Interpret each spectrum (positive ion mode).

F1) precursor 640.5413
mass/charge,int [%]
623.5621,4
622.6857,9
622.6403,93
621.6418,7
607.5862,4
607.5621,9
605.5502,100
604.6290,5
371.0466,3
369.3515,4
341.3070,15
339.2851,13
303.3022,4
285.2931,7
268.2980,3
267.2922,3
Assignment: Reads as inorganic or metal-containing ion. RT 8.9 min.

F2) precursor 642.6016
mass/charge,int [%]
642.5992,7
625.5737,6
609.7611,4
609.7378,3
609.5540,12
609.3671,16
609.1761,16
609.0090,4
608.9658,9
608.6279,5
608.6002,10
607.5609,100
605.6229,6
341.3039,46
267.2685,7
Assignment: The ion is C39H80NO5+. This scan alone may not settle the call. RT 9.0 min.

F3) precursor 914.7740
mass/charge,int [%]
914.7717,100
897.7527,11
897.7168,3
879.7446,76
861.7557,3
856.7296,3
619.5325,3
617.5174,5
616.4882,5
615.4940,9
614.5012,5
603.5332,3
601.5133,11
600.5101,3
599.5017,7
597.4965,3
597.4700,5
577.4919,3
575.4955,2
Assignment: Losses from the precursor: NH3 to 897.7527, H2O + NH3 to 879.7446. RT 9.2 min.

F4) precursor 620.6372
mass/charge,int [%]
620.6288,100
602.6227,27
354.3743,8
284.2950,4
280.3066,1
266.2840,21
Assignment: Tentative formulas, best first: C41H82NO2+, score 0.85. If C41H82NO2+: fragment formulas: 602.6227 C41H80NO+, 354.3743 C23H48NO+, 284.2950 C18H38NO+, 266.2840 C18H36N+. RT 8.9 min.

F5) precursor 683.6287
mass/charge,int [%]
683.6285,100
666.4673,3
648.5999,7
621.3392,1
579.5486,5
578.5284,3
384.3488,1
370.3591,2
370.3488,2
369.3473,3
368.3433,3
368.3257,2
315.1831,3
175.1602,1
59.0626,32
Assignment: The ion is C44H84NaO3+. Another ion of the same compound would help confirm this. RT 9.2 min.

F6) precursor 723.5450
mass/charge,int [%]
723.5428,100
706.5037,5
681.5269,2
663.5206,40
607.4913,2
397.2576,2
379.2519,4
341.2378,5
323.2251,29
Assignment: Tentative formulas, best first: C41H76N2O6P+, score 0.13. RT 8.9 min.

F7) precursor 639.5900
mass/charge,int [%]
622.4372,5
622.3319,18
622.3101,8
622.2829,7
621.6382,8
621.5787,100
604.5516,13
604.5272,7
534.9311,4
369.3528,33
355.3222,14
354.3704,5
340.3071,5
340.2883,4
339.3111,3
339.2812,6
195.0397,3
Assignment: The ion is C40H79O5+. This scan alone may not settle the call. RT 9.2 min.

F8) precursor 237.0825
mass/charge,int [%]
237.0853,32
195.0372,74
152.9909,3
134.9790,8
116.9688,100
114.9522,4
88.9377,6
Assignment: Reads as calcium adduct ion (CaC8H21O3S+). RT 9.1 min.

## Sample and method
Species: Homo sapiens
Material: fasted plasma
Method: positive mode QTOF
Clinical group: bipolar disorder (type I)
Title: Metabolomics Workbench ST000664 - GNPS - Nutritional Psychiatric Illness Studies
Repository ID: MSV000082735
